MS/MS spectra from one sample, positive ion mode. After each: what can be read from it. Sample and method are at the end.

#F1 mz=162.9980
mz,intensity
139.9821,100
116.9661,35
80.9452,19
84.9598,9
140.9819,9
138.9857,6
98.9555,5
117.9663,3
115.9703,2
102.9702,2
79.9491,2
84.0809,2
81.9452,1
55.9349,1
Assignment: Likely inorganic or metal-containing ion. Confidence 0.80. RT = 0.6 min

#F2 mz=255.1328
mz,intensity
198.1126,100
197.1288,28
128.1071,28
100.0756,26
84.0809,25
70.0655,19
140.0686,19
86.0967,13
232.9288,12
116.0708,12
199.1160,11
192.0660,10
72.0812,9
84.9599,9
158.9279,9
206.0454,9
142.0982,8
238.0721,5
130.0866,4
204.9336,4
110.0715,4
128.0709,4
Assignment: Best ion formula, uncertain: C10H20N2NaO4+. This spectrum alone may not be enough to confirm it. Confidence 0.74. RT = 0.6 min.
Peak formulas, by exact mass: 70.0655 C4H8N+ (C6H12NNaO4 lost) | 72.0812 C4H10N+ (C6H10NNaO4 lost) | 84.0809 C5H10N+ (C5H10NNaO4 lost) | 86.0967 C5H12N+ (C5H8NNaO4 lost) | 100.0756 C5H10NO+ (C5H10NNaO3 lost) | 116.0708 C5H10NO2+ (C5H10NNaO2 lost) | 128.1071 C7H14NO+ (C3H6NNaO3 lost) | 130.0866 C6H12NO2+ (C4H8NNaO2 lost) | 140.0686 C5H11NNaO2+ (C5H9NO2 lost) | 197.1288 C10H17N2O2+ (H3NaO2 lost) | 198.1126 C10H16NO3+ (H4NNaO lost)

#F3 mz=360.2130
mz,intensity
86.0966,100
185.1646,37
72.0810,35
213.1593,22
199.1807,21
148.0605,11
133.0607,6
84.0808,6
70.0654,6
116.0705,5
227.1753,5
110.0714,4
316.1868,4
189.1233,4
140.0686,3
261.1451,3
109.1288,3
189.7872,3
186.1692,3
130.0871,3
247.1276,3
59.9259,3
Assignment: Tentatively Leu-Val-Glu, CC(C)CC(N)C(=O)NC(C(=O)NC(CCC(=O)O)C(=O)O)C(C)C or a related isomer (C16H29N3O6, [M+H]+). Confidence 0.50. RT = 0.8 min.
Peak formulas, by exact mass: 70.0654 C4H8N+ | 72.0810 C4H10N+ | 84.0808 C5H10N+ | 86.0966 C5H12N+ | 110.0714 C5H8N3+ | 116.0705 C5H10NO2+ | 133.0607 C4H9N2O3+ | 148.0605 C5H10NO4+ | 185.1646 C10H21N2O+ (C6H9NO5 lost) | 199.1807 C11H23N2O+ (C5H7NO5 lost) | 213.1593 C11H21N2O2+ (C5H9NO4 lost) | 227.1753 C12H23N2O2+ (C4H7NO4 lost)
Possible structures for C16H29N3O6 [M+H]+ (probability): Leu-Val-Glu, CC(C)CC(N)C(=O)NC(C(=O)NC(CCC(=O)O)C(=O)O)C(C)C, p=0.08 | Val-Leu-Glu, CC(C)CC(NC(=O)C(N)C(C)C)C(=O)NC(CCC(=O)O)C(=O)O, p=0.06 | other, p=0.86

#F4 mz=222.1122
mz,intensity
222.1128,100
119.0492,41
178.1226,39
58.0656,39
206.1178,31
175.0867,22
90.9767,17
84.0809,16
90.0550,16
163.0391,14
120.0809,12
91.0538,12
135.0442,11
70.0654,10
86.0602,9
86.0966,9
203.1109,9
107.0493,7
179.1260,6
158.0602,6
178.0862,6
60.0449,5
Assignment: Likely formula C12H15NO3 ([M+H]+, ion C12H16NO3+). Confidence 0.73. RT = 0.6 min.
Peak formulas, by exact mass: 58.0656 C3H8N+ (C9H8O3 lost) | 60.0449 C2H6NO+ (C10H10O2 lost) | 70.0654 C4H8N+ (C8H8O3 lost) | 84.0809 C5H10N+ (C7H6O3 lost) | 86.0602 C4H8NO+ (C8H8O2 lost) | 86.0966 C5H12N+ (C7H4O3 lost) | 90.0550 C3H8NO2+ (C9H8O lost) | 91.0538 C7H7+ (C5H9NO3 lost) | 107.0493 C7H7O+ (C5H9NO2 lost) | 119.0492 C8H7O+ (C4H9NO2 lost) | 120.0809 C8H10N+ (C4H6O3 lost) | 135.0442 C8H7O2+ (C4H9NO lost) | 158.0602 C10H8NO+ (C2H8O2 lost) | 163.0391 C9H7O3+ (C3H9N lost) | 178.0862 C10H12NO2+ (C2H4O lost) | 178.1226 C11H16NO+ (CO2 lost) | 222.1128 precursor

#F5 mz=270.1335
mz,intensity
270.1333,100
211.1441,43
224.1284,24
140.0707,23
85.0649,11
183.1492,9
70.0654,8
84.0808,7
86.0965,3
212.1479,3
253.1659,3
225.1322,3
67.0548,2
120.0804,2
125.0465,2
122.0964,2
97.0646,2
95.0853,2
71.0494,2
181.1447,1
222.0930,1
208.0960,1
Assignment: Likely formula C13H19NO5 ([M+H]+, ion C13H20NO5+). This scan alone may not settle the call. Confidence 0.72. RT = 0.8 min.
Peak formulas, by exact mass: 67.0548 C5H7+ | 70.0654 C4H8N+ | 84.0808 C5H10N+ (C8H10O5 lost) | 85.0649 C5H9O+ (C8H11NO4 lost) | 86.0965 C5H12N+ (C8H8O5 lost) | 120.0804 C8H10N+ (C5H10O5 lost) | 122.0964 C8H12N+ (C5H8O5 lost) | 140.0707 C7H10NO2+ (C6H10O3 lost) | 224.1284 C12H18NO3+ (CH2O2 lost) | 270.1333 precursor

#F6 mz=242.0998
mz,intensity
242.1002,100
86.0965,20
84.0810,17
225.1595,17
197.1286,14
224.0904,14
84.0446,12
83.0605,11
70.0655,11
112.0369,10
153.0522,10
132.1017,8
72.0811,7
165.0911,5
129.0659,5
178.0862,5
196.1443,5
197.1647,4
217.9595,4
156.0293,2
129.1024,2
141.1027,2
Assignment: [M+Na]+ of C9H17NO5, probably pantothenic acid, CC(C)(CO)C(O)C(=O)NCCC(=O)O. Confidence 0.70. RT = 0.6 min.
Peak formulas, by exact mass: 70.0655 C4H8N+ (C5H9NaO5 lost) | 72.0811 C4H10N+ (C5H7NaO5 lost) | 84.0446 C4H6NO+ (C5H11NaO4 lost) | 84.0810 C5H10N+ (C4H7NaO5 lost) | 86.0965 C5H12N+ (C4H5NaO5 lost) | 112.0369 C3H7NNaO2+ (C6H10O3 lost) | 132.1017 C6H14NO2+ (C3H3NaO3 lost) | 153.0522 C6H10NaO3+ (C3H7NO2 lost) | 224.0904 C9H15NNaO4+ (H2O lost) | 242.1002 precursor
Possible structures for C9H17NO5 [M+Na]+ (probability): pantothenic acid, CC(C)(CO)C(O)C(=O)NCCC(=O)O, p=0.70 | other, p=0.30

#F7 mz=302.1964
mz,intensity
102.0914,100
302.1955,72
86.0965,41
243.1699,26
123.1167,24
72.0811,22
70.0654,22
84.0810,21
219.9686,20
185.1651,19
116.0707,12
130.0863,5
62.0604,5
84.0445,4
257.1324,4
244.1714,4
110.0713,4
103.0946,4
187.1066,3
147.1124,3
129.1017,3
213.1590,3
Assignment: [M+H]+ of C15H27NO5; best candidate, uncertain: CC1(C)CC(OC(=O)CCC(=O)O)CC(C)(C)N1CCO. This scan alone may not settle the call. Confidence 0.58. RT = 0.7 min.
Peak formulas, by exact mass: 62.0604 C2H8NO+ | 70.0654 C4H8N+ | 72.0811 C4H10N+ | 84.0445 C4H6NO+ | 84.0810 C5H10N+ | 86.0965 C5H12N+ | 102.0914 C5H12NO+ | 116.0707 C5H10NO2+ (C10H18O3 lost) | 123.1167 C9H15+ (C6H13NO5 lost) | 130.0863 C6H12NO2+ (C9H16O3 lost) | 302.1955 precursor
Possible structures for C15H27NO5 [M+H]+ (probability): CC1(C)CC(OC(=O)CCC(=O)O)CC(C)(C)N1CCO, p=0.58 | CC1(C)CC(O)CC(C)(C)N1CCOC(=O)CCC(=O)O, p=0.04 | CCON1C(C)(C)CC(OC(=O)CCC(=O)O)CC1(C)C, p=0.03 | CC(O)N1C(C)(C)CC(OC(=O)CCC(=O)O)CC1(C)C, p=0.03 | other, p=0.32

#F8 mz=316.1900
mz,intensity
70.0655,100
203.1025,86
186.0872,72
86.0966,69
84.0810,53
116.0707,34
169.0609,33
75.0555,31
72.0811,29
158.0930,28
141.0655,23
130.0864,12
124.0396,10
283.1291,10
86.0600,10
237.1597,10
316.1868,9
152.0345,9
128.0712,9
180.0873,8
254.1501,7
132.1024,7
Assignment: Best ion formula, uncertain: C19H26NO3+. This spectrum alone may not be enough to confirm it. Confidence 0.59. RT = 0.7 min.
Peak formulas, by exact mass: 70.0655 C4H8N+ | 72.0811 C4H10N+ | 84.0810 C5H10N+ | 86.0600 C4H8NO+ | 86.0966 C5H12N+ | 116.0707 C5H10NO2+ | 124.0396 C6H6NO2+ (C13H20O lost) | 128.0712 C6H10NO2+ (C13H16O lost) | 130.0864 C6H12NO2+ (C13H14O lost) | 132.1024 C6H14NO2+ (C13H12O lost) | 152.0345 C7H6NO3+ (C12H20 lost)
Possible structures for C19H25NO3 [M+H]+ (probability): O=C(C=CC=CCCCCc1ccc(O)c(O)c1)N1CCCC1 (in silico), p=0.10 | other, p=0.90

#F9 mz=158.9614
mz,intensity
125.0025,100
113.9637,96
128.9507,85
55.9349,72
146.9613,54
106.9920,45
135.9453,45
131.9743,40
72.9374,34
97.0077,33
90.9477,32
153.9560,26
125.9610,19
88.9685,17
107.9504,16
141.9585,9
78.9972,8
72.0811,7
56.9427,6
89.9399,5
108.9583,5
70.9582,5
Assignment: Likely inorganic or metal-containing ion. Confidence 0.80. RT = 0.7 min

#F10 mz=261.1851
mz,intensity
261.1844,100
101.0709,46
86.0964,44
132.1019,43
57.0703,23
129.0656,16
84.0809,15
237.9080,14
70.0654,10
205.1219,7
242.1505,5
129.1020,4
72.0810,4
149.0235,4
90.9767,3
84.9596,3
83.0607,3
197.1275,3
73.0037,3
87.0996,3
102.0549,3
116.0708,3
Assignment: Mass differences fit C4H8 to 205.1219. Low-mass fragments fit 86.0964 C5H12N+, 84.0809 C5H10N+, 83.0607 C4H7N2+, 72.0810 C4H10N+, 70.0654 C4H8N+, 57.0703 C4H9+. RT = 0.8 min

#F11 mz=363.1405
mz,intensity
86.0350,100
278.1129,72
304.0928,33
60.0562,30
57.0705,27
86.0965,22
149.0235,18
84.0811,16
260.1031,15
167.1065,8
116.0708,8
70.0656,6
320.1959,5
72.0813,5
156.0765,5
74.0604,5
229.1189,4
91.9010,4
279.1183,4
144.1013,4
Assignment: Low-mass fragments fit 116.0708 C5H10NO2+, 86.0965 C5H12N+, 84.0811 C5H10N+, 72.0813 C4H10N+, 70.0656 C4H8N+, 57.0705 C4H9+. RT = 0.7 min

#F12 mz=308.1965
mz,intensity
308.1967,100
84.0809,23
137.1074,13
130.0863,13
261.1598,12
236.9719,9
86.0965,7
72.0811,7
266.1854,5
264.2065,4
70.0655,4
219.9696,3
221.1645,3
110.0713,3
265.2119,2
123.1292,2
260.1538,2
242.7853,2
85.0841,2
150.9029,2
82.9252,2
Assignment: Best ion formula, uncertain: C16H26N3O3+. Confidence 0.66. RT = 0.8 min.
Peak formulas, by exact mass: 70.0655 C4H8N+ | 72.0811 C4H10N+ | 84.0809 C5H10N+ | 86.0965 C5H12N+ | 110.0713 C5H8N3+ (C11H18O3 lost) | 130.0863 C6H12NO2+ (C10H14N2O lost) | 137.1074 C8H13N2+ (C8H13NO3 lost) | 221.1645 C13H21N2O+ (C3H5NO2 lost) | 260.1538 C15H20N2O2+• | 261.1598 C15H21N2O2+ (CH5NO lost) | 264.2065 C15H26N3O+ (CO2 lost) | 266.1854 C14H24N3O2+ (C2H2O lost) | 308.1967 precursor

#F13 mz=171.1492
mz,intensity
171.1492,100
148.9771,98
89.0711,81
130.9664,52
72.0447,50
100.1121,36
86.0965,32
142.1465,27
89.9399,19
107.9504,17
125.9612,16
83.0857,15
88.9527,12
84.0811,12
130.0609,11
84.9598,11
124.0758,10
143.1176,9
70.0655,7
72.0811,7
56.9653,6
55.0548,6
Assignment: Likely formula C9H18N2O ([M+H]+, ion C9H19N2O+). Confidence 0.88. RT = 0.6 min.
Peak formulas, by exact mass: 55.0548 C4H7+ (C5H12N2O lost) | 70.0655 C4H8N+ (C5H11NO lost) | 72.0447 C3H6NO+ (C6H13N lost) | 72.0811 C4H10N+ (C5H9NO lost) | 83.0857 C6H11+ (C3H8N2O lost) | 84.0811 C5H10N+ (C4H9NO lost) | 86.0965 C5H12N+ (C4H7NO lost) | 89.0711 C3H9N2O+ (C6H10 lost) | 100.1121 C6H14N+ (C3H5NO lost) | 143.1176 C7H15N2O+ (C2H4 lost) | 171.1492 precursor
Possible structures for C9H18N2O [M+H]+ (probability): 3-Cyclohexyl-1,1-dimethylurea, CN(C)C(=O)NC1CCCCC1, p=0.13 | 1-Cyclohexyl-3-ethylurea, CCNC(=O)NC1CCCCC1, p=0.03 | other, p=0.84

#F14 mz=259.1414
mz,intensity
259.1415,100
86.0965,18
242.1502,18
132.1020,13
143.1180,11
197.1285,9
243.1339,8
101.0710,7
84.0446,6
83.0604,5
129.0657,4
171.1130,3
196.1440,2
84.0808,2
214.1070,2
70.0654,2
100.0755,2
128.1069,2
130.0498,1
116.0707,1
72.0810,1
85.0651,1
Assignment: [M+Na]+ of C13H20N2O2; best candidate, uncertain: N-(4-aminobutyl)-3-(4-hydroxyphenyl)propanimidic acid, NCCCCNC(=O)CCc1ccc(O)cc1. Another ion of the same compound would help confirm this. Confidence 0.57. RT = 0.7 min.
Peak formulas, by exact mass: 70.0654 C4H8N+ (C9H12NNaO2 lost) | 72.0810 C4H10N+ (C9H10NNaO2 lost) | 83.0604 C4H7N2+ (C9H13NaO2 lost) | 84.0446 C4H6NO+ (C9H14NNaO lost) | 84.0808 C5H10N+ (C8H10NNaO2 lost) | 86.0965 C5H12N+ (C8H8NNaO2 lost) | 100.0755 C5H10NO+ (C8H10NNaO lost) | 101.0710 C4H9N2O+ (C9H11NaO lost) | 116.0707 C5H10NO2+ (C8H10NNa lost) | 128.1069 C7H14NO+ (C6H6NNaO lost) | 129.0657 C5H9N2O2+ (C8H11Na lost) | 132.1020 C6H14NO2+ (C7H6NNa lost) | 143.1180 C7H15N2O+ (C6H5NaO lost) | 171.1130 C8H15N2O2+ (C5H5Na lost) | 197.1285 C10H17N2O2+ (C3H3Na lost) | 214.1070 C11H15N2NaO+• | 259.1415 precursor

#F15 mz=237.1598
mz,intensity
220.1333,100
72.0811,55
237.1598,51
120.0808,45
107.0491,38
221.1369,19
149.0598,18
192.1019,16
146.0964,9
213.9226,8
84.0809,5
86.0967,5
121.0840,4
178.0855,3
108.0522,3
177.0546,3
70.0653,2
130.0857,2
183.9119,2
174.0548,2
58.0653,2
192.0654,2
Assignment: [M+H]+ of C13H20N2O2; best candidate, uncertain: N-(4-aminobutyl)-3-(4-hydroxyphenyl)propanimidic acid, NCCCCNC(=O)CCc1ccc(O)cc1. Confidence 0.64. RT = 0.6 min.
Peak formulas, by exact mass: 72.0811 C4H10N+ (C9H11NO2 lost) | 84.0809 C5H10N+ (C8H11NO2 lost) | 86.0967 C5H12N+ (C8H9NO2 lost) | 107.0491 C7H7O+ (C6H14N2O lost) | 120.0808 C8H10N+ (C5H11NO2 lost) | 146.0964 C10H12N+ (C3H9NO2 lost) | 149.0598 C9H9O2+ (C4H12N2 lost) | 192.1019 C11H14NO2+ (C2H7N lost) | 220.1333 C13H18NO2+ (NH3 lost) | 237.1598 precursor
Possible structures for C13H20N2O2 [M+H]+ (probability): N-(4-aminobutyl)-3-(4-hydroxyphenyl)propanimidic acid, NCCCCNC(=O)CCc1ccc(O)cc1, p=0.64 | N-(4-aminobutyl)-3-(2-hydroxyphenyl)propanamide, NCCCCNC(=O)CCc1ccccc1O, p=0.05 | other, p=0.31

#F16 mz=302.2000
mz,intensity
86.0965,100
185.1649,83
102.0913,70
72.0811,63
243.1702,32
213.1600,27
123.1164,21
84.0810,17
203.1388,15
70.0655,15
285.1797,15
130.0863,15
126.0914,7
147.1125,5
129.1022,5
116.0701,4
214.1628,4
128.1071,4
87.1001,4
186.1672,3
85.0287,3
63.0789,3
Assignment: Low-mass fragments fit 123.1164 C9H15+, 86.0965 C5H12N+, 84.0810 C5H10N+, 72.0811 C4H10N+, 70.0655 C4H8N+. RT = 0.9 min

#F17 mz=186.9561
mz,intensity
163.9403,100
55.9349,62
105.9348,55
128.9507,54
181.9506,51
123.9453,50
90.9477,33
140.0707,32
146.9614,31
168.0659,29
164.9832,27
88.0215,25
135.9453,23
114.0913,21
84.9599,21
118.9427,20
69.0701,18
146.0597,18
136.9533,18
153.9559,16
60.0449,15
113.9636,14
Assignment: Likely inorganic or metal-containing ion. Confidence 0.80. RT = 0.8 min

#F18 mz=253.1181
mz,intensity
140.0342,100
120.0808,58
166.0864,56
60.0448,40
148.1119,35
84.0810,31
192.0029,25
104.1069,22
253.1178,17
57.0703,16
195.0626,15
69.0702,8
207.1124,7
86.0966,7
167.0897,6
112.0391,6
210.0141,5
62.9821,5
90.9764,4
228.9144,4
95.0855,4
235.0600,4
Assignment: Tentatively Ser-phe, NC(CO)C(=O)NC(Cc1ccccc1)C(=O)O or a related isomer (C12H16N2O4, [M+H]+). Class: Carboxylic acids and derivatives. Confidence 0.60. RT = 0.8 min.
Peak formulas, by exact mass: 57.0703 C4H9+ (C8H8N2O4 lost) | 60.0448 C2H6NO+ (C10H11NO3 lost) | 69.0702 C5H9+ (C7H8N2O4 lost) | 84.0810 C5H10N+ (C7H7NO4 lost) | 86.0966 C5H12N+ (C7H5NO4 lost) | 95.0855 C7H11+ (C5H6N2O4 lost) | 112.0391 C5H6NO2+ (C7H11NO2 lost) | 120.0808 C8H10N+ (C4H7NO4 lost) | 140.0342 C6H6NO3+ (C6H11NO lost) | 148.1119 C10H14N+ (C2H3NO4 lost) | 166.0864 C9H12NO2+ (C3H5NO2 lost) | 207.1124 C11H15N2O2+ (CH2O2 lost) | 253.1178 precursor
Possible structures for C12H16N2O4 [M+H]+ (probability): Ser-phe, NC(CO)C(=O)NC(Cc1ccccc1)C(=O)O, p=0.60 | other, p=0.40

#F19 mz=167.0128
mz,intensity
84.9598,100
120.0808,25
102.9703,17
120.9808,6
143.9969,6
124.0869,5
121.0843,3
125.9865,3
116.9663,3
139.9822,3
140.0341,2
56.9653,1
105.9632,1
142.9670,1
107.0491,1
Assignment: Probably not a sample metabolite as such: calcium adduct ion, CaC5H7N2O2+. Confidence 0.86. RT = 0.6 min

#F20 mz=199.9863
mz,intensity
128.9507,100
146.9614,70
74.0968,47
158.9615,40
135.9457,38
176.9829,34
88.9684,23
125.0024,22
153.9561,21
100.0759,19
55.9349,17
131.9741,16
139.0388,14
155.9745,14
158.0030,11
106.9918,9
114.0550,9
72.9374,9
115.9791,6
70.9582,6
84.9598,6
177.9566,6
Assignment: Likely inorganic or metal-containing ion. Confidence 0.80. RT = 0.7 min

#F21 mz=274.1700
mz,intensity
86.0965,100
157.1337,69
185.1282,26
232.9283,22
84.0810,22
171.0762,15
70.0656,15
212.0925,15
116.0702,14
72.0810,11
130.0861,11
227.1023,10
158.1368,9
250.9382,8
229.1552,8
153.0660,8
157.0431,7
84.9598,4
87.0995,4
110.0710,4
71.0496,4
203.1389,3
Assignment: Low-mass fragments fit 86.0965 C5H12N+, 84.0810 C5H10N+, 72.0810 C4H10N+, 70.0656 C4H8N+. RT = 0.6 min

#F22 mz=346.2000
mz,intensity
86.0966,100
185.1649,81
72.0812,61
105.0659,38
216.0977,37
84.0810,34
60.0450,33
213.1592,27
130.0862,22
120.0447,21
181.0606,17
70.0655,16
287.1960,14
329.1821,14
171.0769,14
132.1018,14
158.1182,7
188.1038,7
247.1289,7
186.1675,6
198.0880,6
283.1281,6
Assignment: Likely formula C15H27N3O6 ([M+H]+, ion C15H28N3O6+). Confidence 0.97. RT = 0.7 min.
Peak formulas, by exact mass: 60.0450 C2H6NO+ | 70.0655 C4H8N+ | 72.0812 C4H10N+ | 84.0810 C5H10N+ | 86.0966 C5H12N+ | 105.0659 C3H9N2O2+ | 120.0447 C7H6NO+ | 130.0862 C6H12NO2+ | 132.1018 C6H14NO2+ | 158.1182 C8H16NO2+ (C7H12N2O4 lost) | 171.0769 C7H11N2O3+ (C8H17NO3 lost) | 181.0606 C8H9N2O3+ (C7H19NO3 lost) | 185.1649 C10H21N2O+ (C5H7NO5 lost) | 188.1038 C7H14N3O3+ (C8H14O3 lost) | 198.0880 C8H12N3O3+ (C7H16O3 lost) | 213.1592 C11H21N2O2+ (C4H7NO4 lost) | 216.0977 C8H14N3O4+ (C7H14O2 lost) | 247.1289 C10H19N2O5+ (C5H9NO lost) | 283.1281 C13H19N2O5+ (C2H9NO lost) | 287.1960 C14H27N2O4+ (CHNO2 lost)
Possible structures for C15H27N3O6 [M+H]+ (probability): Val-Leu-Asp, CC(C)CC(NC(=O)C(N)C(C)C)C(=O)NC(CC(=O)O)C(=O)O, p=0.11 | Val-Ile-Asp, CCC(C)C(NC(=O)C(N)C(C)C)C(=O)NC(CC(=O)O)C(=O)O, p=0.05 | Leu-Val-Asp, CC(C)CC(N)C(=O)NC(C(=O)NC(CC(=O)O)C(=O)O)C(C)C, p=0.03 | other, p=0.81

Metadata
Organism: Mus musculus
MS platform: Q Exactive
Preparation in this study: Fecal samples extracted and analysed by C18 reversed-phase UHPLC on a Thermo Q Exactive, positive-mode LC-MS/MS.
Method: C18 RP UHPLC, Q Exactive, positive mode
Strain: C57BL/6N
Material: feces
Treatment: sleep disruption
Time: day 4 of sleep disruption
Medium: regular chow diet
Latitude and longitude as deposited: 42.06 N, 87.67 W
Study: ONR MouseStudy
MassIVE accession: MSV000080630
